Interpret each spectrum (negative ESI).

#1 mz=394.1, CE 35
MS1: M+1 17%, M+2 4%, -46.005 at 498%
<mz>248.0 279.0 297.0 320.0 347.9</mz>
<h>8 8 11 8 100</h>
Ion formula probably C17H20N3O6S-. This ion alone may not settle the call. Elutes at 5.0 min.

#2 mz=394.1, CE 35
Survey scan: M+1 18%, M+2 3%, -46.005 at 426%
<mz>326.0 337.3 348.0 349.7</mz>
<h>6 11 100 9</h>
Ion formula probably C17H20N3O6S-. This ion alone may not settle the call. Elutes at 5.0 min.

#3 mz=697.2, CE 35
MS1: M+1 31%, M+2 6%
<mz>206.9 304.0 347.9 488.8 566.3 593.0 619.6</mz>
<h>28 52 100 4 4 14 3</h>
Ion formula probably C32H37N6O8S2-. This ion alone may not settle the call. Elutes at 5.0 min.

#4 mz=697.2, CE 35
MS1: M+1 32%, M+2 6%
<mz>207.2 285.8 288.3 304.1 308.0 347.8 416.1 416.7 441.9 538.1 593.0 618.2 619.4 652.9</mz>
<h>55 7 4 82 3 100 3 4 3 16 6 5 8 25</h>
Ion formula probably C32H37N6O8S2-. This ion alone may not settle the call. Elutes at 5.1 min.

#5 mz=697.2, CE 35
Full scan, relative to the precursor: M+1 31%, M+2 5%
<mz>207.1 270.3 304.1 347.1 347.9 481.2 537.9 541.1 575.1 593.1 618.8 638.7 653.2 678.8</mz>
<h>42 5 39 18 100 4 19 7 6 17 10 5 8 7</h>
Ion formula probably C32H37N6O8S2-. This ion alone may not settle the call. Elutes at 5.1 min.

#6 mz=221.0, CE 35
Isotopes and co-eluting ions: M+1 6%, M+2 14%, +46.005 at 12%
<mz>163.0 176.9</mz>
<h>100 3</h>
Ion formula probably C8H5Cl2O3-. The selected precursor is its M+2 isotope peak. Elutes at 5.8 min.

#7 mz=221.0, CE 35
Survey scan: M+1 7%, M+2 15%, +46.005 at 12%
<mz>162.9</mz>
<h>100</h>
Ion formula probably C8H5Cl2O3-. The selected precursor is its M+2 isotope peak. Elutes at 5.9 min.

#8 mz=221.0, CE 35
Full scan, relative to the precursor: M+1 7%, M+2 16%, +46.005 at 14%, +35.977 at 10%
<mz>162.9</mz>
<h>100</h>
Ion formula C8H5Cl2O3-; adduct and structure open. The selected precursor is its M+2 isotope peak. Elutes at 5.9 min.

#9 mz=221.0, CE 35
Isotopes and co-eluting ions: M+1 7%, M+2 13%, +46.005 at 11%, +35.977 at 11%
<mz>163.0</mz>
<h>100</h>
Ion formula C8H5Cl2O3-; adduct and structure open. The selected precursor is its M+2 isotope peak. Elutes at 5.9 min.

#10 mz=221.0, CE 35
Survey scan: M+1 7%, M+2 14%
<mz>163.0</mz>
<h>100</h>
Ion formula C8H5Cl2O3-; adduct and structure open. The selected precursor is its M+2 isotope peak. Elutes at 5.9 min.

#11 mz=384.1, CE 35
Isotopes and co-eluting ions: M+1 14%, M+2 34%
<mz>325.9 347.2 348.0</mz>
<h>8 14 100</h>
Likely inorganic or metal-containing ion. Confidence 0.65. Elutes at 6.0 min.

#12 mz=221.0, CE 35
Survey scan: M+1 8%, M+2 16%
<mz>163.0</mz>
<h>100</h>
Ion formula probably C8H5Cl2O3-. The selected precursor is its M+2 isotope peak. Elutes at 6.0 min.

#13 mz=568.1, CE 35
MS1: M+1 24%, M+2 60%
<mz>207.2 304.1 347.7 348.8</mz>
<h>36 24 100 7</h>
Ion formula probably C27H20Cl2N3O7-. Elutes at 6.6 min.

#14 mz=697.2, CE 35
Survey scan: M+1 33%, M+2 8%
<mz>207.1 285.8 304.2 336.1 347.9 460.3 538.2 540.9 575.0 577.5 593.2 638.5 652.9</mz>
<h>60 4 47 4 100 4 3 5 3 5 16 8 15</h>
Tentatively Ampicillin, CC1(C)SC2C(NC(=O)C(N)c3ccccc3)C(=O)N2C1C(=O)O or a related isomer (C16H19N3O4S, [2M-H]-). This ion alone may not settle the call. Confidence 0.63. Elutes at 7.9 min.

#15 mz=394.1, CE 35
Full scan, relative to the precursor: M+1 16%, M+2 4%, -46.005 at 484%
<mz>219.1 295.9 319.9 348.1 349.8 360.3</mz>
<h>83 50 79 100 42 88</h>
Ion formula probably C17H20N3O6S-. This ion alone may not settle the call. Elutes at 7.9 min.

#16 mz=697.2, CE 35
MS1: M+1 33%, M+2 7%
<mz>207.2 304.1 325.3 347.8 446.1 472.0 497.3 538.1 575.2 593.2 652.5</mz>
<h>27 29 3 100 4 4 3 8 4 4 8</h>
Ion formula probably C32H37N6O8S2-. This ion alone may not settle the call. Elutes at 7.9 min.

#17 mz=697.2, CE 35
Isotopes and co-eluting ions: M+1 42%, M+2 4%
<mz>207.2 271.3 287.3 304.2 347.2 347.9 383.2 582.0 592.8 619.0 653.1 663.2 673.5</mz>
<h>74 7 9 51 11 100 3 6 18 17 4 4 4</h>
Ion formula probably C32H37N6O8S2-. This ion alone may not settle the call. Confidence 0.68. Elutes at 7.9 min.

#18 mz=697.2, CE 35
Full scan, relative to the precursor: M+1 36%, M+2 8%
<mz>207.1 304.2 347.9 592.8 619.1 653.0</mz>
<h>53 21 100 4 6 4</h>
Ion formula probably C32H37N6O8S2-. This ion alone may not settle the call. Elutes at 8.0 min.

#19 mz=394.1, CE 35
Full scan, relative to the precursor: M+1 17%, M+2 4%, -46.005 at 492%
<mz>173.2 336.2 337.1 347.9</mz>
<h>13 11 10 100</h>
Ion formula probably C17H20N3O6S-. This ion alone may not settle the call. Elutes at 8.0 min.

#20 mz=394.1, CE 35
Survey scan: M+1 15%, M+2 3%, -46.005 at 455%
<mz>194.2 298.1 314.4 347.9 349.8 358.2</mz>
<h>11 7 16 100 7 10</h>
Ion formula probably C17H20N3O6S-. This ion alone may not settle the call. Elutes at 8.0 min.

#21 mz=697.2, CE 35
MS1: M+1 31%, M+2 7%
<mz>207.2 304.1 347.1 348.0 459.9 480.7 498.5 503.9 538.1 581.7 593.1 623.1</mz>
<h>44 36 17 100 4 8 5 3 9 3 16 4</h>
Likely Ampicillin, CC1(C)SC2C(NC(=O)C(N)c3ccccc3)C(=O)N2C1C(=O)O or a close isomer (C16H19N3O4S, [2M-H]-). This ion alone may not settle the call. Confidence 0.72. Elutes at 8.0 min.

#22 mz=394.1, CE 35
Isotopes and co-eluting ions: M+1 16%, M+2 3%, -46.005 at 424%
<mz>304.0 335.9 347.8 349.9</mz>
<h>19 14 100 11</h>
Ion formula probably C17H20N3O6S-. This ion alone may not settle the call. Elutes at 8.0 min.

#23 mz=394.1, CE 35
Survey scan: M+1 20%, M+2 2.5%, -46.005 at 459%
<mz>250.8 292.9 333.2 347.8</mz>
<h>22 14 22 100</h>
Ion formula probably C17H20N3O6S-. This ion alone may not settle the call. Elutes at 8.1 min.

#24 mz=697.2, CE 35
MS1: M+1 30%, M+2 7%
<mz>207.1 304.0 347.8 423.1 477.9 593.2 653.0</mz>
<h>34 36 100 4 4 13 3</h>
Ion formula probably C32H37N6O8S2-. This ion alone may not settle the call. Elutes at 8.1 min.

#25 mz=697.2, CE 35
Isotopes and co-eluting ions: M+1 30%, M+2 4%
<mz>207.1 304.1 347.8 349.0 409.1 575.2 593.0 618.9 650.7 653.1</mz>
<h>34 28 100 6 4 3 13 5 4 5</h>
Ion formula probably C32H37N6O8S2-. This ion alone may not settle the call. Elutes at 8.1 min.

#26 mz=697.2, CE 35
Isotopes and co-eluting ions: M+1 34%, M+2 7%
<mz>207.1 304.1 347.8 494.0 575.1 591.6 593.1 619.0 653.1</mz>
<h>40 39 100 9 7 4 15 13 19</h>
Ion formula probably C32H37N6O8S2-. This ion alone may not settle the call. Elutes at 8.1 min.

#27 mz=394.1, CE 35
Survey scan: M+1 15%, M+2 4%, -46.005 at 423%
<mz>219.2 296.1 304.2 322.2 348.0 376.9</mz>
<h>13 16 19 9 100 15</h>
Ion formula probably C17H20N3O6S-. This ion alone may not settle the call. Elutes at 8.1 min.

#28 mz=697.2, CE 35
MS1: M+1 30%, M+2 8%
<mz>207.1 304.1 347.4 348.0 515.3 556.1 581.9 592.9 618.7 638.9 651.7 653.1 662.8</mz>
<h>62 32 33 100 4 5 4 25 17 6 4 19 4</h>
Tentatively Ampicillin, CC1(C)SC2C(NC(=O)C(N)c3ccccc3)C(=O)N2C1C(=O)O or a related isomer (C16H19N3O4S, [2M-H]-). This ion alone may not settle the call. Confidence 0.68. Elutes at 8.2 min.

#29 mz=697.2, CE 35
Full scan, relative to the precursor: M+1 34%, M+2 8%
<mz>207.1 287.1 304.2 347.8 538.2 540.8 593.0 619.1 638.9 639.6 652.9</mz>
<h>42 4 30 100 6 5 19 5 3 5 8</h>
Ion formula probably C32H37N6O8S2-. This ion alone may not settle the call. Elutes at 8.2 min.

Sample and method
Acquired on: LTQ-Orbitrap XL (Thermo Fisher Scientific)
Sample: blank or medium control
Study: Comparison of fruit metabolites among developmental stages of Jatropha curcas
